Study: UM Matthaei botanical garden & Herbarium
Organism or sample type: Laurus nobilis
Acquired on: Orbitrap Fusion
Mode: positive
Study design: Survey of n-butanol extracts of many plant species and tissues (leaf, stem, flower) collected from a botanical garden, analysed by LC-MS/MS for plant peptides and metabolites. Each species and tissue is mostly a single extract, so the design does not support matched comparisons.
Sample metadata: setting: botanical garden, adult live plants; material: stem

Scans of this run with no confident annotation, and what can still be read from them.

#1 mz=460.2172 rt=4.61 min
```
m=117.0699 i=100 C9H9+
m=85.0288 i=21 C4H5O2+
m=129.0545 i=15 C6H9O3+
m=71.0497 i=12 C4H7O+
m=147.0647 i=5 C6H11O4+
m=164.0913 i=4
```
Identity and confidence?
[M+NH4]+ of C21H30O10; a weak lead is CC1OC(OCC2OC(OCC=Cc3ccccc3)C(O)C(O)C2O)C(O)C(O)C1O or something close to it.
Candidates for C21H30O10 [M+NH4]+, with the chance of each: CC1OC(OCC2OC(OCC=Cc3ccccc3)C(O)C(O)C2O)C(O)C(O)C1O 0.33; not listed 0.67

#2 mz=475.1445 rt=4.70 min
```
m=127.0389 i=100 C6H7O3+
m=145.0494 i=66 C6H9O4+
m=85.0288 i=51 C4H5O2+
m=103.0393 i=50 C4H7O3+
m=169.0493 i=28 C8H9O4+
m=163.0602 i=22 C6H11O5+
m=97.0287 i=21 C5H5O2+
m=109.0285 i=14 C6H5O2+
m=99.0443 i=10 C5H7O2+
m=271.0809 i=8 C12H15O7+
```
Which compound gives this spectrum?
Ion C20H27O13+, likely [M+H]+ of C20H26O13; structure open.

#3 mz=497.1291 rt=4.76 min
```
m=465.0995 i=100 C19H22NaO12+
m=497.1256 i=86 C20H26NaO13+ precursor
m=403.0987 i=35 C18H20NaO9+
m=447.0887 i=24
m=429.0797 i=10
m=335.1228 i=7
m=329.0838 i=6 C12H18NaO9+
m=421.1109 i=4
m=150.0548 i=3
m=317.1133 i=3
```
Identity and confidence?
Ion C20H26NaO13+, likely [M+Na]+ of C20H26O13; structure open. This ion alone may not settle the call.

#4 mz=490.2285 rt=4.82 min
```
m=85.0288 i=100 C4H5O2+
m=129.0545 i=72 C6H9O3+
m=71.0497 i=54 C4H7O+
m=147.0649 i=26 C6H11O4+
m=165.0905 i=15 C10H13O2+
m=164.0914 i=8 C6H14NO4+
m=57.0342 i=5 C3H5O+
m=145.0492 i=5 C6H9O4+
m=127.0387 i=5 C6H7O3+
m=83.0495 i=4 C5H7O+
```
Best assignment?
[M+NH4]+ of C22H32O11; a weak lead is Eugenol rutinoside, C=CCc1ccc(OC2OC(COC3OC(C)C(O)C(O)C3O)C(O)C(O)C2O)c(OC)c1 or something close to it.
Candidates for C22H32O11 [M+NH4]+, with the chance of each: Eugenol rutinoside, C=CCc1ccc(OC2OC(COC3OC(C)C(O)C(O)C3O)C(O)C(O)C2O)c(OC)c1 0.35; not listed 0.65

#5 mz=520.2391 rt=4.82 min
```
m=195.1012 i=100 C11H15O3+
m=85.0288 i=94 C4H5O2+
m=129.0545 i=66 C6H9O3+
m=71.0497 i=53 C4H7O+
m=147.0650 i=25 C6H11O4+
m=163.0751 i=15 C10H11O2+
m=305.1379 i=8
m=83.0496 i=8 C5H7O+
m=164.0916 i=7 C6H14NO4+
m=207.1013 i=7 C12H15O3+
```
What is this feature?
[M+NH4]+ of C23H34O12; a weak lead is C=CCc1cc(OC)c(OC2OC(COC3OC(C)C(O)C(O)C3O)C(O)C(O)C2O)c(OC)c1 or something close to it.
Candidates for C23H34O12 [M+NH4]+, with the chance of each: C=CCc1cc(OC)c(OC2OC(COC3OC(C)C(O)C(O)C3O)C(O)C(O)C2O)c(OC)c1 0.38; not listed 0.62

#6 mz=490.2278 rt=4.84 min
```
m=85.0288 i=100 C4H5O2+
m=129.0545 i=77 C6H9O3+
m=71.0497 i=51 C4H7O+
m=147.0647 i=25 C6H11O4+
m=165.0910 i=17 C10H13O2+
m=164.0918 i=8 C6H14NO4+
m=127.0392 i=5 C6H7O3+
m=57.0342 i=5 C3H5O+
m=83.0496 i=4 C5H7O+
m=145.0492 i=4 C6H9O4+
```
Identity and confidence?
[M+NH4]+ of C22H32O11; a weak lead is Eugenol rutinoside, C=CCc1ccc(OC2OC(COC3OC(C)C(O)C(O)C3O)C(O)C(O)C2O)c(OC)c1 or something close to it.
Candidates for C22H32O11 [M+NH4]+, with the chance of each: Eugenol rutinoside, C=CCc1ccc(OC2OC(COC3OC(C)C(O)C(O)C3O)C(O)C(O)C2O)c(OC)c1 0.35; not listed 0.65

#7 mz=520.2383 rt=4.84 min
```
m=85.0288 i=100 C4H5O2+
m=195.1013 i=100 C11H15O3+
m=129.0545 i=65 C6H9O3+
m=71.0497 i=54 C4H7O+
m=147.0652 i=19 C6H11O4+
m=163.0745 i=17 C10H11O2+
m=83.0496 i=12 C5H7O+
m=164.0915 i=10 C6H14NO4+
m=305.1385 i=9
m=207.1017 i=7 C12H15O3+
```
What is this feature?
[M+NH4]+ of C23H34O12; a weak lead is C=CCc1cc(OC)c(OC2OC(COC3OC(C)C(O)C(O)C3O)C(O)C(O)C2O)c(OC)c1 or something close to it.
Candidates for C23H34O12 [M+NH4]+, with the chance of each: C=CCc1cc(OC)c(OC2OC(COC3OC(C)C(O)C(O)C3O)C(O)C(O)C2O)c(OC)c1 0.38; not listed 0.62

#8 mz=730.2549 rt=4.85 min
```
m=127.0389 i=100 C6H7O3+
m=145.0492 i=48 C6H9O4+
m=271.0809 i=37 C12H15O7+
m=109.0285 i=26 C6H5O2+
m=187.0599 i=24 C8H11O5+
m=415.1224 i=21 C18H23O11+
m=85.0287 i=20 C4H5O2+
m=103.0393 i=19 C4H7O3+
m=289.0909 i=16 C12H17O8+
m=253.0692 i=15 C12H13O6+
```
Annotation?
Ion C32H44NO18+, likely [M+NH4]+ of C32H40O18; structure open.

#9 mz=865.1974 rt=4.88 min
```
m=287.0541 i=100 C15H11O6+
m=409.0917 i=22 C22H17O8+
m=533.1071 i=17 C28H21O11+
m=745.6207 i=15
m=337.2112 i=13
m=543.0895 i=13 C29H19O11+
m=695.1359 i=13 C37H27O14+
m=337.1774 i=12
m=713.1522 i=9 C37H29O15+
m=259.0585 i=9 C14H11O5+
```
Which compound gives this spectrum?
Tentative composition C45H37O18+.
Candidates for C45H36O18 [M+H]+, with the chance of each: O=C1C(O)=CC(C2Oc3c(c(O)cc(O)c3-c3cc(O)c(O)cc3C3Oc4cc(O)cc(O)c4CC3O)CC2O)=C2c3c(cc(O)c4c3OC(c3ccc(O)c(O)c3)C(O)C4)OC12 0.11; not listed 0.89

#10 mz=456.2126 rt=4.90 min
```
m=456.2125 i=100 C24H30N3O6+ precursor
m=315.1331 i=41 C17H19N2O4+
m=287.1389 i=14 C16H19N2O3+
m=438.2031 i=6 C24H28N3O5+
m=428.2158 i=6 C23H30N3O5+
m=303.1328 i=5 C16H19N2O4+
m=337.1961 i=5
m=139.0383 i=4 C7H7O3+
m=301.1179 i=4 C16H17N2O4+
m=265.1168 i=3 C13H17N2O4+
```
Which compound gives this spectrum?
Ion C24H30N3O6+, likely [M+H]+ of C24H29N3O6; structure open.

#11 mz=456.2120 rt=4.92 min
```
m=456.2137 i=100 C24H30N3O6+ precursor
m=315.1331 i=42 C17H19N2O4+
m=287.1394 i=12 C16H19N2O3+
m=139.0385 i=12 C7H7O3+
m=438.2026 i=10 C24H28N3O5+
m=318.0973 i=8 C16H16NO6+
m=428.2141 i=7
m=452.8643 i=6
m=342.9582 i=5
m=64.9712 i=4
```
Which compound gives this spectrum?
Tentative composition C24H30N3O6+.

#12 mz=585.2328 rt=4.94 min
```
m=359.1480 i=100 C20H23O6+
m=327.1212 i=33 C19H19O5+
m=151.0383 i=16 C8H7O3+
m=153.0547 i=15 C8H9O3+
m=359.9758 i=9
m=350.8642 i=7
m=233.2852 i=7
m=100.9200 i=7
m=82.0236 i=6
```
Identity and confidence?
Ion C31H37O11+, likely [M+H]+ of C31H36O11; structure open.

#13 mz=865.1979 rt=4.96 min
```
m=287.0545 i=100 C15H11O6+
m=533.1078 i=21 C28H21O11+
m=409.0913 i=20 C22H17O8+
m=543.0878 i=14
m=259.0598 i=12 C14H11O5+
m=247.0596 i=12 C13H11O5+
m=407.0714 i=7
m=210.0146 i=7
m=324.2596 i=6
m=392.6894 i=6
```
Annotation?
Tentative composition C45H37O18+.

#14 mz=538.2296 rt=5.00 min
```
m=341.1375 i=100 C20H21O5+
m=137.0595 i=90 C8H9O2+
m=359.1480 i=50 C20H23O6+
m=323.1269 i=27
m=163.0748 i=14 C10H11O2+
m=291.1013 i=11 C19H15O3+
m=85.0288 i=9 C4H5O2+
m=223.0959 i=6 C12H15O4+
m=305.1171 i=5
m=145.0493 i=5 C6H9O4+
```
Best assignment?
[M+NH4]+ of C26H32O11; a weak lead is Matairesinoside, COc1cc(CC2COC(=O)C2Cc2ccc(OC3OC(CO)C(O)C(O)C3O)c(OC)c2)ccc1O or something close to it. Class: Lignan glycosides.
Candidates for C26H32O11 [M+NH4]+, with the chance of each: Matairesinoside, COc1cc(CC2COC(=O)C2Cc2ccc(OC3OC(CO)C(O)C(O)C3O)c(OC)c2)ccc1O 0.53; Styraxlignolide d, COc1cc(CC2C(=O)OCC2Cc2ccc(OC3OC(CO)C(O)C(O)C3O)c(OC)c2)ccc1O 0.08; not listed 0.39

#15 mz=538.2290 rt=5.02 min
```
m=341.1372 i=100 C20H21O5+
m=137.0595 i=97 C8H9O2+
m=359.1479 i=50 C20H23O6+
m=323.1275 i=27
m=291.1006 i=16 C19H15O3+
m=145.0496 i=15 C6H9O4+
m=127.0387 i=14 C6H7O3+
m=85.0289 i=13 C4H5O2+
m=163.0753 i=13 C10H11O2+
m=163.0599 i=13 C6H11O5+
```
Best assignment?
[M+NH4]+ of C26H32O11; a weak lead is Matairesinoside, COc1cc(CC2COC(=O)C2Cc2ccc(OC3OC(CO)C(O)C(O)C3O)c(OC)c2)ccc1O or something close to it.
Candidates for C26H32O11 [M+NH4]+, with the chance of each: Matairesinoside, COc1cc(CC2COC(=O)C2Cc2ccc(OC3OC(CO)C(O)C(O)C3O)c(OC)c2)ccc1O 0.53; Styraxlignolide d, COc1cc(CC2C(=O)OCC2Cc2ccc(OC3OC(CO)C(O)C(O)C3O)c(OC)c2)ccc1O 0.08; not listed 0.39

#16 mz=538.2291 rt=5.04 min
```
m=137.0594 i=100 C8H9O2+
m=341.1374 i=92 C20H21O5+
m=145.0493 i=53 C6H9O4+
m=163.0604 i=44 C6H11O5+
m=359.1486 i=43 C20H23O6+
m=127.0390 i=42 C6H7O3+
m=323.1263 i=34
m=85.0288 i=31 C4H5O2+
m=103.0392 i=24 C4H7O3+
m=163.0756 i=20 C10H11O2+
```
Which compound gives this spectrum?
[M+NH4]+ of C26H32O11; a weak lead is Matairesinoside, COc1cc(CC2COC(=O)C2Cc2ccc(OC3OC(CO)C(O)C(O)C3O)c(OC)c2)ccc1O or something close to it.
Candidates for C26H32O11 [M+NH4]+, with the chance of each: Matairesinoside, COc1cc(CC2COC(=O)C2Cc2ccc(OC3OC(CO)C(O)C(O)C3O)c(OC)c2)ccc1O 0.51; Styraxlignolide d, COc1cc(CC2C(=O)OCC2Cc2ccc(OC3OC(CO)C(O)C(O)C3O)c(OC)c2)ccc1O 0.08; not listed 0.41

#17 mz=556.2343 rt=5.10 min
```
m=177.0324 i=100
m=145.0606 i=65 C5H9N2O3+
m=306.0746 i=46 C10H16N3O6S+
m=195.0430 i=27
m=274.1035 i=17 C10H16N3O6+
m=130.0500 i=16 C5H8NO3+
m=199.0710 i=15 C8H11N2O4+
m=288.0641 i=11
m=324.0858 i=9 C10H18N3O7S+
m=149.0378 i=9
```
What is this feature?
Tentative composition C25H38N3O9S+. A better scan would help confirm this.
Candidates for C25H37N3O9S [M+H]+, with the chance of each: Eupatolide-Glutathione, CC1=CC2OC(=O)C(CSCC(NC(=O)CCC(N)C(=O)O)C(=O)NCC(=O)O)C2C(O)CC(C)=CCC1 0.12; CC1=CCCC2(C)OC2C2OC(=O)C(CSCC(NC(=O)CCC(N)C(=O)O)C(=O)NCC(=O)O)C2CC1 0.07; not listed 0.81

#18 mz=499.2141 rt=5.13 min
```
m=499.2149 i=100 C22H36NaO11+ precursor
m=347.0944 i=45 C12H20NaO10+
m=267.0631 i=13
m=130.0500 i=12
m=217.0824 i=11 C11H14NaO3+
m=138.0218 i=8
m=133.1013 i=6 C10H13+
m=88.0395 i=4
m=437.2128 i=4 C21H34NaO8+
m=452.0224 i=4
```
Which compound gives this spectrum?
Tentative composition C22H36NaO11+. This ion alone may not settle the call.

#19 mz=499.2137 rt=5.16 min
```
m=499.2144 i=100 C22H36NaO11+ precursor
m=347.0948 i=28 C12H20NaO10+
m=217.0822 i=28 C11H14NaO3+
m=130.0498 i=19
m=88.0399 i=7
m=127.0388 i=5 C6H7O3+
m=437.2152 i=4 C21H34NaO8+
m=345.0812 i=3
m=133.1007 i=3 C10H13+
m=337.1944 i=3
```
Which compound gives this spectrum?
Ion C22H36NaO11+, likely [M+Na]+ of C22H36O11; structure open. A better scan would help confirm this.
Candidates for C22H36O11 [M+Na]+, with the chance of each: C=CC(C)(CCC=C(C)CO)OC1OC(COC(=O)CC(C)(O)CC(=O)O)C(O)C(O)C1O (in silico) 0.11; not listed 0.89

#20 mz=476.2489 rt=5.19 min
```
m=133.1010 i=100 C10H13+
m=85.0288 i=91 C4H5O2+
m=129.0545 i=68 C6H9O3+
m=71.0497 i=38 C4H7O+
m=147.0651 i=28 C6H11O4+
m=165.0911 i=26 C10H13O2+
m=164.0917 i=13 C6H14NO4+
m=115.0392 i=13 C5H7O3+
m=147.1167 i=13 C11H15+
m=97.0286 i=11 C5H5O2+
```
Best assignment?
[M+NH4]+ of C22H34O10; a weak lead is CC(C)c1ccc(COC2OC(COC3OC(C)C(O)C(O)C3O)C(O)C(O)C2O)cc1 or something close to it.
Candidates for C22H34O10 [M+NH4]+, with the chance of each: CC(C)c1ccc(COC2OC(COC3OC(C)C(O)C(O)C3O)C(O)C(O)C2O)cc1 0.26; not listed 0.74

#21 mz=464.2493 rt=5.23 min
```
m=135.1167 i=100 C10H15+
m=73.0289 i=17 C3H5O2+
m=93.0700 i=16 C7H9+
m=107.0857 i=14 C8H11+
m=97.0286 i=14 C5H5O2+
m=145.0495 i=14 C6H9O4+
m=115.0392 i=14 C5H7O3+
m=85.0288 i=12 C4H5O2+
m=133.0495 i=9 C5H9O4+
m=127.0391 i=8 C6H7O3+
```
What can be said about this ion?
[M+NH4]+ of C21H34O10; a weak lead is CC1(C)C2C=C(COC3OC(COC4OCC(O)(CO)C4O)C(O)C(O)C3O)CC1C2 or something close to it. Class: Prenol lipids.
Candidates for C21H34O10 [M+NH4]+, with the chance of each: CC1(C)C2CC=C(COC3OC(COC4OCC(O)(CO)C4O)C(O)C(O)C3O)C1C2 0.07; CC1(C)C2CC=C(COC3OC(COC4OC(CO)C(O)C4O)C(O)C(O)C3O)C1C2 0.06; CC1(C)C2C=C(COC3OC(COC4OCC(O)(CO)C4O)C(O)C(O)C3O)CC1C2 0.06; CC1(C)C2CC=C(COC3OC(COC4OCC(O)C(O)C4O)C(O)C(O)C3O)C1C2 0.05; not listed 0.76

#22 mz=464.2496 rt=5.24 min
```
m=135.1166 i=100 C10H15+
m=115.0390 i=34 C5H7O3+
m=133.0493 i=29 C5H9O4+
m=97.0287 i=27 C5H5O2+
m=85.0288 i=26 C4H5O2+
m=93.0701 i=23 C7H9+
m=145.0490 i=21 C6H9O4+
m=73.0288 i=19 C3H5O2+
m=107.0857 i=16 C8H11+
m=127.0388 i=12 C6H7O3+
```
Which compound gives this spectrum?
[M+NH4]+ of C21H34O10; a weak lead is CC1(C)C2C=C(COC3OC(COC4OCC(O)(CO)C4O)C(O)C(O)C3O)CC1C2 or something close to it. Class: Prenol lipids.
Candidates for C21H34O10 [M+NH4]+, with the chance of each: CC1(C)C2CC=C(COC3OC(COC4OCC(O)(CO)C4O)C(O)C(O)C3O)C1C2 0.07; CC1(C)C2CC=C(COC3OC(COC4OC(CO)C(O)C4O)C(O)C(O)C3O)C1C2 0.06; CC1(C)C2C=C(COC3OC(COC4OCC(O)(CO)C4O)C(O)C(O)C3O)CC1C2 0.06; CC1(C)C2CC=C(COC3OC(COC4OCC(O)C(O)C4O)C(O)C(O)C3O)C1C2 0.05; not listed 0.76

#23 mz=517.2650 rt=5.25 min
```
m=127.0389 i=100 C6H7O3+
m=145.0493 i=83 C6H9O4+
m=103.0392 i=81 C4H7O3+
m=85.0288 i=64 C4H5O2+
m=163.0597 i=63 C6H11O5+
m=175.1476 i=19 C13H19+
m=187.0600 i=11 C8H11O5+
m=205.0702 i=9 C8H13O6+
m=97.0288 i=9 C5H5O2+
m=193.1588 i=7 C13H21O+
```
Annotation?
Ion C25H41O11+, likely [M+H]+ of C25H40O11; structure open.

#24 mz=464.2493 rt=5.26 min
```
m=93.0701 i=100 C7H9+
m=135.1167 i=86 C10H15+
m=133.0493 i=79 C5H9O4+
m=115.0391 i=77 C5H7O3+
m=97.0286 i=46 C5H5O2+
m=85.0289 i=43 C4H5O2+
m=145.0495 i=27 C6H9O4+
m=73.0290 i=26 C3H5O2+
m=107.0856 i=24 C8H11+
m=127.0389 i=24 C6H7O3+
```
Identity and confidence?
[M+NH4]+ of C21H34O10; a weak lead is CC1(C)C2C=C(COC3OC(COC4OCC(O)(CO)C4O)C(O)C(O)C3O)CC1C2 or something close to it. Class: Prenol lipids.
Candidates for C21H34O10 [M+NH4]+, with the chance of each: CC1(C)C2CC=C(COC3OC(COC4OCC(O)(CO)C4O)C(O)C(O)C3O)C1C2 0.07; CC1(C)C2CC=C(COC3OC(COC4OC(CO)C(O)C4O)C(O)C(O)C3O)C1C2 0.06; CC1(C)C2C=C(COC3OC(COC4OCC(O)(CO)C4O)C(O)C(O)C3O)CC1C2 0.06; CC1(C)C2CC=C(COC3OC(COC4OCC(O)C(O)C4O)C(O)C(O)C3O)C1C2 0.05; not listed 0.76

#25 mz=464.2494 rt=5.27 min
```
m=93.0702 i=100 C7H9+
m=133.0493 i=82 C5H9O4+
m=115.0390 i=81 C5H7O3+
m=135.1167 i=66 C10H15+
m=85.0287 i=35 C4H5O2+
m=97.0286 i=33 C5H5O2+
m=87.0445 i=32 C4H7O2+
m=107.0857 i=19 C8H11+
m=145.0495 i=19 C6H9O4+
m=69.0341 i=15 C4H5O+
```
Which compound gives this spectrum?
[M+NH4]+ of C21H34O10; a weak lead is CC1(C)C2C=C(COC3OC(COC4OCC(O)(CO)C4O)C(O)C(O)C3O)CC1C2 or something close to it. Class: Prenol lipids.
Candidates for C21H34O10 [M+NH4]+, with the chance of each: CC1(C)C2CC=C(COC3OC(COC4OCC(O)(CO)C4O)C(O)C(O)C3O)C1C2 0.07; CC1(C)C2CC=C(COC3OC(COC4OC(CO)C(O)C4O)C(O)C(O)C3O)C1C2 0.06; CC1(C)C2C=C(COC3OC(COC4OCC(O)(CO)C4O)C(O)C(O)C3O)CC1C2 0.06; CC1(C)C2CC=C(COC3OC(COC4OCC(O)C(O)C4O)C(O)C(O)C3O)C1C2 0.05; not listed 0.76

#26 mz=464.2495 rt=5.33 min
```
m=135.1167 i=100 C10H15+
m=115.0390 i=59 C5H7O3+
m=85.0288 i=58 C4H5O2+
m=97.0287 i=41 C5H5O2+
m=73.0289 i=32 C3H5O2+
m=133.0494 i=30 C5H9O4+
m=127.0389 i=30 C6H7O3+
m=145.0494 i=29 C6H9O4+
m=93.0702 i=29 C7H9+
m=69.0340 i=13 C4H5O+
```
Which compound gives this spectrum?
[M+NH4]+ of C21H34O10; a weak lead is CC1(C)C2C=C(COC3OC(COC4OCC(O)(CO)C4O)C(O)C(O)C3O)CC1C2 or something close to it. Class: Prenol lipids.
Candidates for C21H34O10 [M+NH4]+, with the chance of each: CC1(C)C2CC=C(COC3OC(COC4OCC(O)(CO)C4O)C(O)C(O)C3O)C1C2 0.07; CC1(C)C2CC=C(COC3OC(COC4OC(CO)C(O)C4O)C(O)C(O)C3O)C1C2 0.06; CC1(C)C2C=C(COC3OC(COC4OCC(O)(CO)C4O)C(O)C(O)C3O)CC1C2 0.06; CC1(C)C2CC=C(COC3OC(COC4OCC(O)C(O)C4O)C(O)C(O)C3O)C1C2 0.05; not listed 0.76

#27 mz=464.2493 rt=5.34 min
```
m=115.0390 i=100 C5H7O3+
m=133.0495 i=98 C5H9O4+
m=135.1167 i=82 C10H15+
m=85.0288 i=50 C4H5O2+
m=97.0286 i=45 C5H5O2+
m=87.0444 i=41 C4H7O2+
m=69.0341 i=27 C4H5O+
m=93.0702 i=24 C7H9+
m=145.0492 i=22 C6H9O4+
m=150.0758 i=17 C5H12NO4+
```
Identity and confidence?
[M+NH4]+ of C21H34O10; a weak lead is CC1(C)C2C=C(COC3OC(COC4OCC(O)(CO)C4O)C(O)C(O)C3O)CC1C2 or something close to it.
Candidates for C21H34O10 [M+NH4]+, with the chance of each: CC1(C)C2CC=C(COC3OC(COC4OCC(O)(CO)C4O)C(O)C(O)C3O)C1C2 0.07; CC1(C)C2CC=C(COC3OC(COC4OC(CO)C(O)C4O)C(O)C(O)C3O)C1C2 0.06; CC1(C)C2C=C(COC3OC(COC4OCC(O)(CO)C4O)C(O)C(O)C3O)CC1C2 0.06; CC1(C)C2CC=C(COC3OC(COC4OCC(O)C(O)C4O)C(O)C(O)C3O)C1C2 0.05; not listed 0.76

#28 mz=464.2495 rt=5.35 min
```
m=115.0390 i=100 C5H7O3+
m=133.0494 i=92 C5H9O4+
m=135.1166 i=64 C10H15+
m=85.0287 i=42 C4H5O2+
m=97.0285 i=33 C5H5O2+
m=87.0444 i=29 C4H7O2+
m=145.0494 i=19 C6H9O4+
m=93.0701 i=19 C7H9+
m=107.0855 i=18 C8H11+
m=69.0343 i=15 C4H5O+
```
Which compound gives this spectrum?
[M+NH4]+ of C21H34O10; a weak lead is CC1(C)C2C=C(COC3OC(COC4OCC(O)(CO)C4O)C(O)C(O)C3O)CC1C2 or something close to it.
Candidates for C21H34O10 [M+NH4]+, with the chance of each: CC1(C)C2CC=C(COC3OC(COC4OCC(O)(CO)C4O)C(O)C(O)C3O)C1C2 0.07; CC1(C)C2CC=C(COC3OC(COC4OC(CO)C(O)C4O)C(O)C(O)C3O)C1C2 0.06; CC1(C)C2C=C(COC3OC(COC4OCC(O)(CO)C4O)C(O)C(O)C3O)CC1C2 0.06; CC1(C)C2CC=C(COC3OC(COC4OCC(O)C(O)C4O)C(O)C(O)C3O)C1C2 0.05; not listed 0.76

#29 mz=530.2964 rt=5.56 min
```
m=287.2001 i=100 C19H27O2+
m=315.1956 i=72
m=333.2056 i=20 C20H29O4+
m=520.4788 i=8
m=146.9614 i=8
m=289.7015 i=7
m=54.0048 i=6
```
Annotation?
Tentative composition C26H44NO10+. This ion alone may not settle the call.

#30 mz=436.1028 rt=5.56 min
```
m=436.1019 i=100 C23H18NO8+ precursor
m=418.0917 i=46 C23H16NO7+
m=298.0704 i=41 C16H12NO5+
m=139.0390 i=16 C7H7O3+
m=266.0439 i=11 C15H8NO4+
m=386.0652 i=10 C22H12NO6+
m=337.2272 i=7
m=376.0797 i=6 C21H14NO6+
m=337.1897 i=5
m=280.0581 i=4
```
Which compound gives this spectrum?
Ion C23H18NO8+, likely [M+H]+ of C23H17NO8; structure open. Class: Benzopyrans.

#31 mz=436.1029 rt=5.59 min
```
m=436.1021 i=100 C23H18NO8+ precursor
m=418.0912 i=41 C23H16NO7+
m=298.0708 i=37 C16H12NO5+
m=337.2126 i=19
m=139.0385 i=16 C7H7O3+
m=266.0437 i=14 C15H8NO4+
m=386.0637 i=13 C22H12NO6+
m=337.2509 i=11
m=376.0820 i=8 C21H14NO6+
m=392.3888 i=8
```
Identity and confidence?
Ion C23H18NO8+, likely [M+H]+ of C23H17NO8; structure open.

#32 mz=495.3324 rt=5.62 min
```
m=477.3197 i=100 C28H45O6+
m=459.3097 i=41 C28H43O5+
m=495.3343 i=14 C28H47O7+ precursor
m=317.1732 i=10
m=441.3017 i=9 C28H41O4+
m=223.0960 i=7 C12H15O4+
m=237.1115 i=6 C13H17O4+
m=81.0702 i=5 C6H9+
m=249.1114 i=4 C14H17O4+
m=135.1164 i=4 C10H15+
```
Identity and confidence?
Tentative composition C28H47O7+.

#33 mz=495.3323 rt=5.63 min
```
m=477.3204 i=100 C28H45O6+
m=459.3096 i=37 C28H43O5+
m=495.3333 i=19 C28H47O7+ precursor
m=317.1742 i=11
m=335.1846 i=8 C19H27O5+
m=237.1114 i=7 C13H17O4+
m=223.0960 i=6 C12H15O4+
m=337.2442 i=5
m=441.2993 i=5 C28H41O4+
m=195.0655 i=5 C10H11O4+
```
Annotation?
Tentative composition C28H47O7+.

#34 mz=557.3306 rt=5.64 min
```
m=557.3296 i=100 C29H49O10+ precursor
m=377.2661 i=10 C23H37O4+
m=337.2337 i=4
m=329.0848 i=3 C14H17O9+
m=71.9312 i=1
```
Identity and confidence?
Composition C29H49O10+; not identified further. A better scan would help confirm this.
